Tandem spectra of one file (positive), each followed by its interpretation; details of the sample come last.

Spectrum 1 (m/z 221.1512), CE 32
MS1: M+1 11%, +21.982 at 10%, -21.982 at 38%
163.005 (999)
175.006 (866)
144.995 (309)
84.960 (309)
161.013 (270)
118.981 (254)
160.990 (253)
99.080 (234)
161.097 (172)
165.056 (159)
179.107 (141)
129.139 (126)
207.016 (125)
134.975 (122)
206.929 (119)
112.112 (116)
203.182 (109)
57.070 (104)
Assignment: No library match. No confident formula. By mass alone: 112.112 C7H14N+, 99.080 C6H11O+, 57.070 C4H9+. Retention 834 s.

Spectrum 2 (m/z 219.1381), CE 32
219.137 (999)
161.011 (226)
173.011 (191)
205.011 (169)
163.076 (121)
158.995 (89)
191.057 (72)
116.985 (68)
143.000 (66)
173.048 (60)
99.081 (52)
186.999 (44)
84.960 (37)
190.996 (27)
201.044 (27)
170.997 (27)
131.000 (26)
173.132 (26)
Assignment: Ion formula probably C14H19O2+. Possibly formed in the source. The spectrum may be mixed. Retention 834 s.

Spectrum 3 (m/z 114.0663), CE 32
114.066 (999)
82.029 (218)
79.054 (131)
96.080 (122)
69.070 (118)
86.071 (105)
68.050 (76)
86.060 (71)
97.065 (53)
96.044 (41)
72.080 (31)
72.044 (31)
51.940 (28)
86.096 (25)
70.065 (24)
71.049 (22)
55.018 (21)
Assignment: The ion is C4H8N3O+. The spectrum may be mixed. Retention 834 s.

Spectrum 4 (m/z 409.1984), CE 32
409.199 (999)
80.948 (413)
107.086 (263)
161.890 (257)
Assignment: The ion is C23H30NaO5+. This ion alone may not settle the call. Retention 834 s.

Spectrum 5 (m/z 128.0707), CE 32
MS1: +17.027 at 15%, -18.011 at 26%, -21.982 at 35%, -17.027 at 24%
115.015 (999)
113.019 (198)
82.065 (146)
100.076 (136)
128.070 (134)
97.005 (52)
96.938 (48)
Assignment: The ion is C6H10NO2+. Much of the strong signal is not assigned to this ion. Retention 835 s.

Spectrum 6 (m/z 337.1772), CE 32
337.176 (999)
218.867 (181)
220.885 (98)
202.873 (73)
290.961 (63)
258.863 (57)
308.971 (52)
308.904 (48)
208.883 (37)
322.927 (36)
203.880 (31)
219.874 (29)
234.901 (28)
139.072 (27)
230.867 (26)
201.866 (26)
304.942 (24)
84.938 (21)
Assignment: Ion formula probably C20H26NaO3+. This ion alone may not settle the call. The spectrum may be mixed. Retention 835 s.

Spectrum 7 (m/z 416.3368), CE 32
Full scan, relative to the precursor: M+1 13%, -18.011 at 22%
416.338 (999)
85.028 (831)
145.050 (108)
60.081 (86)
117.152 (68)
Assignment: Tentatively the lipid CAR 16:0;O (C23H45NO5, [M+H]+). Retention 835 s.
Fragment ions: 60.081: C3H10N+ | 85.028: C4H5O2+ | 145.050: C6H9O4+ | 416.338: precursor

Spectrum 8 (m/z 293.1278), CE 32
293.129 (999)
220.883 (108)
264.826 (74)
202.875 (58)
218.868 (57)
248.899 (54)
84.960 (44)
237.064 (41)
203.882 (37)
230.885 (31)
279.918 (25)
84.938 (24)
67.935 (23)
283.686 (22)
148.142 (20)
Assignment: Ion formula probably C14H23NaO3P+. This ion alone may not settle the call. The spectrum may be mixed. Retention 835 s.

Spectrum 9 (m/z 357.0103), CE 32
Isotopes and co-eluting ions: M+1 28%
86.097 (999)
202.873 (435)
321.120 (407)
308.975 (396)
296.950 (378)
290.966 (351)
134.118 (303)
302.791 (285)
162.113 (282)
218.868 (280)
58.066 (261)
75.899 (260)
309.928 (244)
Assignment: Likely inorganic or metal-containing ion. Retention 835 s.

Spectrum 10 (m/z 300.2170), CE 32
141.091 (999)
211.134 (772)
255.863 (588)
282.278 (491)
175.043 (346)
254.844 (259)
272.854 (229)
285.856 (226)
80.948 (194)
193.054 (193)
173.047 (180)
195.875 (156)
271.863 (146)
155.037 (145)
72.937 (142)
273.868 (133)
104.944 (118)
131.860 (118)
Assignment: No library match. No confident formula. By mass alone: 141.091 C8H13O2+. The spectrum may be mixed. Retention 836 s.

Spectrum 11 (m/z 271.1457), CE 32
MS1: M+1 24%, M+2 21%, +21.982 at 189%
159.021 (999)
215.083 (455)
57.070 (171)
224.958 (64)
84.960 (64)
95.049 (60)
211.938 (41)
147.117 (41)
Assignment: Likely formula C14H23O3P ([M+H]+, ion C14H24O3P+). Likely class: Benzene and substituted derivatives. Retention 837 s.
Fragment ions: 57.070: C4H9+ | 147.117: C11H15+ | 159.021: C6H8O3P+ | 215.083: C10H16O3P+
Ranked candidates for C14H23O3P [M+H]+: (2,4-ditert-butylphenyl) dihydrogen phosphite, CC(C)(C)c1ccc(OP(O)O)c(C(C)(C)C)c1, p=36% | other, p=64%

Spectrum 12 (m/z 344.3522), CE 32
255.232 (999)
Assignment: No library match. Tentative formulas, best first: C21H46NO2+, score 0.48. The spectrum may be mixed. Retention 837 s.

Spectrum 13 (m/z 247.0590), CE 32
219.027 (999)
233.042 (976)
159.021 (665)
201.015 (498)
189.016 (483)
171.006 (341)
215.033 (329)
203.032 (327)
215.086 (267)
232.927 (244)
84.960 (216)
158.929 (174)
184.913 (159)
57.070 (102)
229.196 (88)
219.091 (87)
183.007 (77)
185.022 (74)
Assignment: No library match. No confident formula. Precursor loses C2H4 to 219.027, CH4O to 215.033. By mass alone: 57.070 C4H9+. The spectrum may be mixed. Retention 837 s.

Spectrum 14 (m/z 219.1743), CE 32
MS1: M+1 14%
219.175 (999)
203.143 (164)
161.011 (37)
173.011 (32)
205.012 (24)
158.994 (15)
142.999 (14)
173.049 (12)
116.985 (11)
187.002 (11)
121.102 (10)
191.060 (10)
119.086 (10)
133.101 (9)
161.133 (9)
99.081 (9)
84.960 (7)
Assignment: Likely formula C15H22O ([M+H]+, ion C15H23O+). Retention 838 s.
Fragment ions: 99.081: C6H11O+ | 119.086: C9H11+ | 121.102: C9H13+ | 133.101: C10H13+ | 161.133: C12H17+ | 203.143: C14H19O+ | 219.175: precursor

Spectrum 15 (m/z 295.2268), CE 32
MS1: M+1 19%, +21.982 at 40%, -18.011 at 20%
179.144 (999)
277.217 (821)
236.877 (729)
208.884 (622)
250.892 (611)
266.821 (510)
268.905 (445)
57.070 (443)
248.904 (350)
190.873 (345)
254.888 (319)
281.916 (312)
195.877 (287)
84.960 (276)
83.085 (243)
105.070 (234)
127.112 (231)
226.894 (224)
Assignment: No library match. No confident formula. Precursor loses H2O to 277.217. By mass alone: 127.112 C8H15O+, 105.070 C8H9+, 83.085 C6H11+, 57.070 C4H9+. Retention 838 s.

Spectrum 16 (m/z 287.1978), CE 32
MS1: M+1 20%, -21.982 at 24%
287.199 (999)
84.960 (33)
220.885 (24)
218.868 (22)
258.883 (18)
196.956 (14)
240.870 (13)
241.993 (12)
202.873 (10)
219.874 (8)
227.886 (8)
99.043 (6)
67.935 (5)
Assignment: Likely inorganic or metal-containing ion. Retention 838 s.

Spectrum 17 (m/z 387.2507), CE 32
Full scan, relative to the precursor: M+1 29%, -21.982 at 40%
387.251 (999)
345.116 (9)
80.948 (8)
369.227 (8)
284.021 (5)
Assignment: Ion formula probably C22H36NaO4+. Retention 838 s.

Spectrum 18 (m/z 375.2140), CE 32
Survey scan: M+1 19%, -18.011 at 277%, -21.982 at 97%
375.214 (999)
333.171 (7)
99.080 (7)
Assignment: The ion is C20H32NaO5+. This ion alone may not settle the call. Retention 840 s.

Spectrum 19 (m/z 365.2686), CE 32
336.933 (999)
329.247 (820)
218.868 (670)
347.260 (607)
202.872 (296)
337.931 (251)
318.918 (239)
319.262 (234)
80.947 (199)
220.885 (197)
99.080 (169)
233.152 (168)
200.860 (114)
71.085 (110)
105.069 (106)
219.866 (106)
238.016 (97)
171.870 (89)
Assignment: The ion is C22H37O4+. The spectrum may be mixed. Retention 840 s.

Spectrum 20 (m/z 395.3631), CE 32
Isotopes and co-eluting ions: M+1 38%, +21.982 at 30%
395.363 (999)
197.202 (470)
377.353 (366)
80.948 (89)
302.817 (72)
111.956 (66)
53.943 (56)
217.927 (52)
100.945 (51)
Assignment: Ion formula probably C24H47N2O2+. A better scan would help confirm this. Retention 840 s.
Fragment ions: 197.202: C12H25N2+ | 377.353: C24H45N2O+ | 395.363: precursor
Ranked candidates for C24H46N2O2 [M+H]+: 1,14-diazacyclohexacosane-2,15-dione, O=C1CCCCCCCCCCCNC(=O)CCCCCCCCCCCN1, p=25% | other, p=75%

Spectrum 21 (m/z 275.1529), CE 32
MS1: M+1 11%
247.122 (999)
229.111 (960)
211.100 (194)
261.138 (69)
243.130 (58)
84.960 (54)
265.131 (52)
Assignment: Likely metal adduct ion. Retention 841 s.

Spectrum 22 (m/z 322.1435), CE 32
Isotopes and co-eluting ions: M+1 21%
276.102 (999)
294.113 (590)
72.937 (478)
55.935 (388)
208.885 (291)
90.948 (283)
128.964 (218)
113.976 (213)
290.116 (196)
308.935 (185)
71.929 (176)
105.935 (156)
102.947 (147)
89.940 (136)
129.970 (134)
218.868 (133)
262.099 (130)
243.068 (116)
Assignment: Ion formula probably C20H20NO3+. Much of the strong signal is not assigned to this ion. Retention 841 s.

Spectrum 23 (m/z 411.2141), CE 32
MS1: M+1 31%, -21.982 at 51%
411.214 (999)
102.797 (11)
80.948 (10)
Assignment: The ion is C23H32NaO5+. This ion alone may not settle the call. Retention 841 s.

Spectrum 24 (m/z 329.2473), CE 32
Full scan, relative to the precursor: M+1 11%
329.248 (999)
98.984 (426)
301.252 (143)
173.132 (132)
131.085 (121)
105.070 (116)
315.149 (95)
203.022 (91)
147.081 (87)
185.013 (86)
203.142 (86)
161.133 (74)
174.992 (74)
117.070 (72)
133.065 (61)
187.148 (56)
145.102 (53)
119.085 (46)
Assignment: The ion is C22H33O2+. Retention 842 s.
Fragment ions: 105.070: C8H9+ | 117.070: C9H9+ | 119.085: C9H11+ | 131.085: C10H11+ | 133.065: C9H9O+ | 145.102: C11H13+ | 147.081: C10H11O+ | 161.133: C12H17+ | 173.132: C13H17+ | 187.148: C14H19+ | 301.252: C21H33O+ | 329.248: precursor

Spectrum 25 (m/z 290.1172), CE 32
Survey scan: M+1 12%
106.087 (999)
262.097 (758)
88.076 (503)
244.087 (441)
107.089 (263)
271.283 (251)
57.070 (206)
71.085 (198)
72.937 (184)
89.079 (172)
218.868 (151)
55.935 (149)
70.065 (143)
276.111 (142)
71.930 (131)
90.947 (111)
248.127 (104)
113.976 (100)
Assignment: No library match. No confident formula. By mass alone: 106.087 C4H12NO2+, 88.076 C4H10NO+, 71.085 C5H11+, 70.065 C4H8N+, 57.070 C4H9+. Retention 842 s.

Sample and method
Sample origin: Homo sapiens
Acquired on: Thermo Q Exactive HF-X Orbitrap
Study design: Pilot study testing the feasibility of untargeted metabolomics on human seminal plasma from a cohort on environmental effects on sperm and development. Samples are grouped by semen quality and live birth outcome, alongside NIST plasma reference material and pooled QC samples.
Sample: clinical group: low semen quality; material: seminal plasma; birth outcome: Not-live birth; chromatography: Reversed phase; Acquity UPLC HSS T3 C18 (100 x 2.1mm, 1.8um)
Dataset: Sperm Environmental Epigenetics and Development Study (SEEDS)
